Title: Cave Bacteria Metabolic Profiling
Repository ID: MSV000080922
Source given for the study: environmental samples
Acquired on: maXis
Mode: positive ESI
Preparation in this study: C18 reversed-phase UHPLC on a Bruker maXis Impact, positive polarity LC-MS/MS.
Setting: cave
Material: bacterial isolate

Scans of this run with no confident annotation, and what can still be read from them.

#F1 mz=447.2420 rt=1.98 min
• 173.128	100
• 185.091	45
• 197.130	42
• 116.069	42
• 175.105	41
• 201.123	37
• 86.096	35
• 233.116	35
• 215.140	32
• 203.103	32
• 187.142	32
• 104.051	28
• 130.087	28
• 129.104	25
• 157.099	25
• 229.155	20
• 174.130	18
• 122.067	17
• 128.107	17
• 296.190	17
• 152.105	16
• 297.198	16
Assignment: Small ions: 116.069 C5H10NO2+, 86.096 C5H12N+. Commonly read as 86.096 (leucine or isoleucine immonium), though other structures fit. No formula scored well. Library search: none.

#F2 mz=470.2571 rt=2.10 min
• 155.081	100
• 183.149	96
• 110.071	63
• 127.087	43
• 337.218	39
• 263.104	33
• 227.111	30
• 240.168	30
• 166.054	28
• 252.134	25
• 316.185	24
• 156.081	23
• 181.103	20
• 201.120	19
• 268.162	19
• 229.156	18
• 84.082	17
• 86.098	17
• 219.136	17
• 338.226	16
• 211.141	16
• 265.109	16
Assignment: Small ions: 86.098 C5H12N+, 84.082 C5H10N+. Commonly read as 86.098 (leucine or isoleucine immonium), 84.082 (lysine or pipecolate immonium), though other structures fit. No formula scored well. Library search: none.

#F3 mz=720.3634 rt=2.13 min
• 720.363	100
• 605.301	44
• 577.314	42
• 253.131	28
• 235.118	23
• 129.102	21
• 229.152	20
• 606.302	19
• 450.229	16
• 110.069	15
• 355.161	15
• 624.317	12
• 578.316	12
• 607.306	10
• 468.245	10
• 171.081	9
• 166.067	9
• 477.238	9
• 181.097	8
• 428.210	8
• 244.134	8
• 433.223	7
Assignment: Ranked ion formulas (unconfirmed): C43H50N3O7+, score 0.16. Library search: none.

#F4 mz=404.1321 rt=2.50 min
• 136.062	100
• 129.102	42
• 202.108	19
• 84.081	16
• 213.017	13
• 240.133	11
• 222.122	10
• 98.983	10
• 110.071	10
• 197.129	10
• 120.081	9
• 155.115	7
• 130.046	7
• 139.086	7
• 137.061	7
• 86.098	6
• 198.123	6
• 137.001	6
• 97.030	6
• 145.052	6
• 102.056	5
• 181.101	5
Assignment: Tentative composition C14H23N5O7P+. (p = 0.51).
Peaks: 84.081 C5H10N+ | 86.098 C5H12N+ | 97.030 C5H5O2+ | 98.983 H4O4P+ | 102.056 C4H8NO2+ | 110.071 C5H8N3+ | 120.081 C8H10N+ | 129.102 C6H13N2O+ | 137.061 C8H9O2+

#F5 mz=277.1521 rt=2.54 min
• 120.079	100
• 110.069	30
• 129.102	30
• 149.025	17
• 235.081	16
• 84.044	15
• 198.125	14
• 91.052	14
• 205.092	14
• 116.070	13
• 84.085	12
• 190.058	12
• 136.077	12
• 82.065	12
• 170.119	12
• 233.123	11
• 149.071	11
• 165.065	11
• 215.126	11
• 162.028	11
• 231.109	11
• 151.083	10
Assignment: Precursor loses C2H6O to 231.109. Small ions: 116.070 C5H10NO2+. No formula scored well. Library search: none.

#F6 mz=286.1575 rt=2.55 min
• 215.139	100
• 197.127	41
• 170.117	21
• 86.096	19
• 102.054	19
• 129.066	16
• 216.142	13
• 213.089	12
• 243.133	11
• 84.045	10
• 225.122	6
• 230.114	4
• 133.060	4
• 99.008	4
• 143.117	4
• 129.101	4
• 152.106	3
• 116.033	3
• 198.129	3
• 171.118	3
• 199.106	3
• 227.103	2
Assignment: Small ions: 102.054 C4H8NO2+, 86.096 C5H12N+, 84.045 C4H6NO+. Commonly read as 86.096 (leucine or isoleucine immonium), though other structures fit. No formula scored well. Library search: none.

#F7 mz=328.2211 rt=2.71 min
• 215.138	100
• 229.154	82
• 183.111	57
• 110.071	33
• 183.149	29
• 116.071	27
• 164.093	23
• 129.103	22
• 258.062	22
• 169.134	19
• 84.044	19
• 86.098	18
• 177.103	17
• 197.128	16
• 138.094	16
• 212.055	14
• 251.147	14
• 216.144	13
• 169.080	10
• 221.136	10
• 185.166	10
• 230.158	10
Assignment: Tentatively CCC(C)C(NC(=O)C1CCCN1C(=O)C(N)C(C)C)C(=O)O or a related isomer (C16H29N3O4, [M+H]+). This scan alone may not settle the call. (p = 0.52).
Peaks: 84.044 C4H6NO+ | 110.071 C5H8N3+ | 116.071 C5H10NO2+ | 129.103 C6H13N2O+ (loss of C10H17NO3) | 164.093 C6H14NO4+ (loss of C10H16N2) | 169.134 C9H17N2O+ (loss of C7H13NO3) | 177.103 C10H13N2O+ (loss of C6H17NO3) | 183.111 C9H15N2O2+ (loss of C7H15NO2) | 183.149 C10H19N2O+ (loss of C6H11NO3) | 185.166 C10H21N2O+ (loss of C6H9NO3) | 197.128 C10H17N2O2+ (loss of C6H13NO2) | 215.138 C10H19N2O3+ (loss of C6H11NO) | 229.154 C11H21N2O3+ (loss of C5H9NO)
Ranked candidates for C16H29N3O4 [M+H]+: Ile-Pro-Val, CCC(C)C(N)C(=O)N1CCCC1C(=O)NC(C(=O)O)C(C)C 0.25 | Leu-Pro-Val, CC(C)CC(N)C(=O)N1CCCC1C(=O)NC(C(=O)O)C(C)C 0.12 | Diprotin B, CC(C)CC(NC(=O)C1CCCN1C(=O)C(N)C(C)C)C(=O)O 0.07 | CCC(C)C(NC(=O)C1CCCN1C(=O)C(N)C(C)C)C(=O)O 0.05 | none of these 0.51

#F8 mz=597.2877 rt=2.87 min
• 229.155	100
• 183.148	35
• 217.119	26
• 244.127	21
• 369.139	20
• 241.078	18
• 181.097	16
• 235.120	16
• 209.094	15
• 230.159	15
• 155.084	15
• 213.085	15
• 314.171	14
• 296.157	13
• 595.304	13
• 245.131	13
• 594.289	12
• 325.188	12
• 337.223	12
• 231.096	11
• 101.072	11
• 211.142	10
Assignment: Ion C26H41N6O10+, likely [M+H]+ of C26H40N6O10; structure open. (p = 0.76).
Peaks: 101.072 C4H9N2O+ | 181.097 C9H13N2O2+ | 211.142 C6H19N4O4+ | 229.155 C11H21N2O3+

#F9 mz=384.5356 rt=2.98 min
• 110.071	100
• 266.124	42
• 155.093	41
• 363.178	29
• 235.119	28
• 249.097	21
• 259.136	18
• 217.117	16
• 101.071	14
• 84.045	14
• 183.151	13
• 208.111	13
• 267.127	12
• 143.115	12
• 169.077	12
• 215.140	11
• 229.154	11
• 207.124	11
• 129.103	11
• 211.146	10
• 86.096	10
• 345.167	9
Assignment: Small ions: 101.071 C4H9N2O+, 86.096 C5H12N+, 84.045 C4H6NO+. No formula scored well. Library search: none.

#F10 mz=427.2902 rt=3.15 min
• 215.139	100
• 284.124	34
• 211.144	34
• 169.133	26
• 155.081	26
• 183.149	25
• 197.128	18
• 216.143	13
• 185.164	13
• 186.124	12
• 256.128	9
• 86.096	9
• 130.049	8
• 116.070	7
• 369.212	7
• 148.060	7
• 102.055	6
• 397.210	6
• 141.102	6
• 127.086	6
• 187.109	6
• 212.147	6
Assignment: Ion C21H39N4O5+, likely [M+H]+ of C21H38N4O5; structure open. Likely class: Polypeptides. (p = 0.86).
Peaks: 86.096 C5H12N+ | 102.055 C4H8NO2+ | 116.070 C5H10NO2+ | 127.086 C6H11N2O+ | 130.049 C5H8NO3+ | 141.102 C7H13N2O+ | 148.060 C5H10NO4+ | 155.081 C7H11N2O2+ | 169.133 C9H17N2O+ | 183.149 C10H19N2O+ | 185.164 C10H21N2O+ | 186.124 C8H16N3O2+ | 187.109 C8H15N2O3+ | 197.128 C10H17N2O2+ | 211.144 C11H19N2O2+ | 215.139 C10H19N2O3+ | 256.128 C11H18N3O4+ (loss of C10H21NO) | 284.124 C12H18N3O5+ (loss of C9H21N) | 369.212 C17H29N4O5+ (loss of C4H10)
Ranked candidates for C21H38N4O5 [M+H]+: CC(C)CC(NC(=O)C(N)C(C)C)C(=O)N1CCCC1C(=O)NC(C(=O)O)C(C)C 0.17 | CCC(C)C(NC(=O)C(N)C(C)C)C(=O)N1CCCC1C(=O)NC(C(=O)O)C(C)C (in silico) 0.09 | none of these 0.74

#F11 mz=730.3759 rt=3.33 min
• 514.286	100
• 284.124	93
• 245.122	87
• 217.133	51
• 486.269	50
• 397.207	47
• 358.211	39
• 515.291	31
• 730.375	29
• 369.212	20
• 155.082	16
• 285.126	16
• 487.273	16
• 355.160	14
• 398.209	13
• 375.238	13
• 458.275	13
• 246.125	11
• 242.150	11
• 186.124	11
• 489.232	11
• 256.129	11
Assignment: Ranked ion formulas (unconfirmed): C39H56NO12+, score 0.09. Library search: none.

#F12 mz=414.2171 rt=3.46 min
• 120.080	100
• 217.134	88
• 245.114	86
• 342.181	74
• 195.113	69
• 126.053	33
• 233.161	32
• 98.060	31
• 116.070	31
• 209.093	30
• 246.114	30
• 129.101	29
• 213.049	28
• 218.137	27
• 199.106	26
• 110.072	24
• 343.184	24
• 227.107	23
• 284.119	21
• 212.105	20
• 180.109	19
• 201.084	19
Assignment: Small ions: 116.070 C5H10NO2+. No formula scored well. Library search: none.

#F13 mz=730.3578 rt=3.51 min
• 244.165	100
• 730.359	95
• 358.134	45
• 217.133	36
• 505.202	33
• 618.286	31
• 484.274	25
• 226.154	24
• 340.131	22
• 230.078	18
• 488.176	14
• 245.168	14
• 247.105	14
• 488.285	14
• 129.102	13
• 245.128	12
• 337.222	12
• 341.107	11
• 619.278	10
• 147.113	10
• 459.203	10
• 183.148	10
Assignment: Ion C35H52N7O8S+, likely [M+H]+ of C35H51N7O8S; structure open. This scan alone may not settle the call. (p = 0.89).
Peaks: 129.102 C6H13N2O+ | 147.113 C6H15N2O2+ | 217.133 C13H17N2O+ | 226.154 C11H20N3O2+ | 244.165 C11H22N3O3+ | 247.105 C8H15N4O5+ | 730.359 C35H52N7O8S+ (precursor)
Ranked candidates for C35H51N7O8S [M+H]+: CSCCC(NC(=O)C1CCC(=O)N1)C(=O)N1CCCC1C(=O)NC(Cc1ccccc1)C(=O)N1CCCC1C(=O)NC(CCCCN)C(=O)O (in silico) 0.19 | none of these 0.81

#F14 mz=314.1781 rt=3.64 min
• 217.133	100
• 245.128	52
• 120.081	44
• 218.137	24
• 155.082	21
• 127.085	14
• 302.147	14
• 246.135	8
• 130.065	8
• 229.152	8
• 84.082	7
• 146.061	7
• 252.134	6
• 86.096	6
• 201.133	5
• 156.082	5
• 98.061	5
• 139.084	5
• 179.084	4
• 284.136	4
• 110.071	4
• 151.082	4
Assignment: Small ions: 86.096 C5H12N+, 84.082 C5H10N+. No formula scored well. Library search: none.

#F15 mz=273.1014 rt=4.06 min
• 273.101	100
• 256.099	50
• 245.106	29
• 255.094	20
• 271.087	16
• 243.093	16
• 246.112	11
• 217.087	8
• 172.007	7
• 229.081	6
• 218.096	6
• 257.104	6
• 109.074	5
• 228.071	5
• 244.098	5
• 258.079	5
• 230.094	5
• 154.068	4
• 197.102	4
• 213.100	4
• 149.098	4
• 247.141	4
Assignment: Ion C18H13N2O+, likely [M+H]+ of C18H12N2O; structure open. (p = 0.86).
Peaks: 218.096 C16H12N+ (loss of C2HNO) | 230.094 C17H12N+ (loss of HNCO) | 243.093 C17H11N2+ (loss of CH2O) | 245.106 C17H13N2+ (loss of CO) | 255.094 C18H11N2+ (loss of H2O) | 273.101 C18H13N2O+ (precursor)
Ranked candidates for C18H12N2O [M+H]+: 5,7-dihydroindolo[2,3-b]carbazol-6-ol, Oc1c2[nH]c3ccccc3c2cc2c1[nH]c1ccccc12 0.33 | 3-(quinolin-4-ylmethylidene)-1H-indol-2-one, O=C1Nc2ccccc2C1=Cc1ccnc2ccccc12 0.08 | none of these 0.59

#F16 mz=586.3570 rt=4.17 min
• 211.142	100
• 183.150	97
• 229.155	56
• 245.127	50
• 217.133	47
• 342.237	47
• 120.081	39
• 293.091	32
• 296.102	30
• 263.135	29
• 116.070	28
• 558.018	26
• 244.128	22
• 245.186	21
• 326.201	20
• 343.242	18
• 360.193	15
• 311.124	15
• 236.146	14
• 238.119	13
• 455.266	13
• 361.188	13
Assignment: Ion C31H48N5O6+, likely [M+H]+ of C31H47N5O6; structure open. This scan alone may not settle the call. (p = 0.79).
Peaks: 116.070 C5H10NO2+ | 120.081 C8H10N+ | 183.150 C10H19N2O+ | 217.133 C13H17N2O+ | 229.155 C11H21N2O3+ | 236.146 C17H18N+ | 238.119 C11H16N3O3+ | 245.186 C12H25N2O3+ | 263.135 C9H19N4O5+ | 311.124 C14H19N2O6+ | 360.193 C19H26N3O4+ | 361.188 C18H25N4O4+

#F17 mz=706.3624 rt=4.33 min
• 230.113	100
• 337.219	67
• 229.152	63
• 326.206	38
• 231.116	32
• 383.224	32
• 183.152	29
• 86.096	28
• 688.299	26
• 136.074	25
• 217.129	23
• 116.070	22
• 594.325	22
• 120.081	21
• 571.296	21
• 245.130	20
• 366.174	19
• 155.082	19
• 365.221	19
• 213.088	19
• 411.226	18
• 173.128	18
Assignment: Small ions: 116.070 C5H10NO2+, 86.096 C5H12N+. Commonly read as 86.096 (leucine or isoleucine immonium), though other structures fit. No formula scored well. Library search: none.

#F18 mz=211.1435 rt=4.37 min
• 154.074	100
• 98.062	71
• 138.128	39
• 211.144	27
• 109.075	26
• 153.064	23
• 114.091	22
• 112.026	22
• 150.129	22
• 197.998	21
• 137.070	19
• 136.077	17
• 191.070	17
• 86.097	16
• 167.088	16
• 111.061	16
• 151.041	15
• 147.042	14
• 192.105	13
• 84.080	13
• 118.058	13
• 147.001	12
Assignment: Tentative composition C11H19N2O2+. (p = 0.87).
Peaks: 84.080 C5H10N+ (loss of C6H9NO2) | 86.097 C5H12N+ (loss of C6H7NO2) | 98.062 C5H8NO+ (loss of C6H11NO) | 109.075 C6H9N2+ (loss of C5H10O2) | 114.091 C6H12NO+ (loss of C5H7NO) | 136.077 C8H10NO+ (loss of C3H9NO) | 137.070 C7H9N2O+ (loss of C4H10O) | 138.128 C9H16N+ (loss of C2H3NO2) | 150.129 C10H16N+ (loss of CH3NO2) | 153.064 C7H9N2O2+ (loss of C4H10) | 211.144 C11H19N2O2+ (precursor)
Ranked candidates for C11H18N2O2 [M+H]+: Cyclo(proline-leucine), CC(C)CC1NC(=O)C2CCCN2C1=O 0.34 | none of these 0.66

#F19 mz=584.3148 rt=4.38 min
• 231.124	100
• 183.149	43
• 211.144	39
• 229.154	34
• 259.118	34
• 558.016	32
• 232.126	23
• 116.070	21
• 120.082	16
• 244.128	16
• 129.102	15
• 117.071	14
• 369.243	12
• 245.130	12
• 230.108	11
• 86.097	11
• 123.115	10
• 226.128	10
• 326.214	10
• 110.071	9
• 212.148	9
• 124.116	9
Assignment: Small ions: 116.070 C5H10NO2+, 86.097 C5H12N+. No formula scored well. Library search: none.

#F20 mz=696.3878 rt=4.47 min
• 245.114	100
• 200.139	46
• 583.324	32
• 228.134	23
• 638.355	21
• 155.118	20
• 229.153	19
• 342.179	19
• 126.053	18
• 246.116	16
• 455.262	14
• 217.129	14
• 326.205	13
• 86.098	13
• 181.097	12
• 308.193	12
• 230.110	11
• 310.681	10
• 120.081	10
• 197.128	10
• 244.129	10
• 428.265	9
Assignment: Small ions: 86.098 C5H12N+. No formula scored well. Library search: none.

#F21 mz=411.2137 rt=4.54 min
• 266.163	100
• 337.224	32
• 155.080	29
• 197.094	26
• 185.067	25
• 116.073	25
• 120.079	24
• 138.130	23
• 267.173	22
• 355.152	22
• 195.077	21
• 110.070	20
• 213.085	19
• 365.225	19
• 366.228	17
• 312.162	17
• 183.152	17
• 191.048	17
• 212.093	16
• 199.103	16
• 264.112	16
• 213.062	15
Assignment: Precursor loses C4H8 to 355.152. No formula scored well. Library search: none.

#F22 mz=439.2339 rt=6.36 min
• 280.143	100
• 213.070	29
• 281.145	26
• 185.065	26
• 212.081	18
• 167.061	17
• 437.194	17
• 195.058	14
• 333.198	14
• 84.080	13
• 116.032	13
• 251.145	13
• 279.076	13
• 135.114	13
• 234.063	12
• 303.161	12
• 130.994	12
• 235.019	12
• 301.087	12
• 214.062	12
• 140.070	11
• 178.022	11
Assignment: Ion C24H31N4O4+, likely [M+H]+ of C24H30N4O4; structure open. Likely class: Carboxylic acids and derivatives. This scan alone may not settle the call. (p = 0.92).
Peaks: 84.080 C5H10N+ | 135.114 C5H15N2O2+ | 140.070 C7H10NO2+ | 167.061 C11H7N2+ | 185.065 C6H9N4O3+ | 195.058 C12H7N2O+ | 212.081 C12H10N3O+ | 213.070 C17H9+ | 214.062 C11H8N3O2+ | 251.145 C18H19O+ (loss of C6H12N4O3) | 279.076 C16H11N2O3+ (loss of C8H20N2O) | 280.143 C17H18N3O+ (loss of C7H13NO3) | 333.198 C22H25N2O+ (loss of C2H6N2O3)

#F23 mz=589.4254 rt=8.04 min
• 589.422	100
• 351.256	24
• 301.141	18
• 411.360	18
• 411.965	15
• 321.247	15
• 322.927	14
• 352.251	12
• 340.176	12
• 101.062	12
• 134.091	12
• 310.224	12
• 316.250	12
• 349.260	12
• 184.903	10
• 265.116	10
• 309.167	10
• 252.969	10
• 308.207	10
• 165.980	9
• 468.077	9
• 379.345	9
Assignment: Tentative composition C30H62NaO9+. Another ion of the same compound would help confirm this.
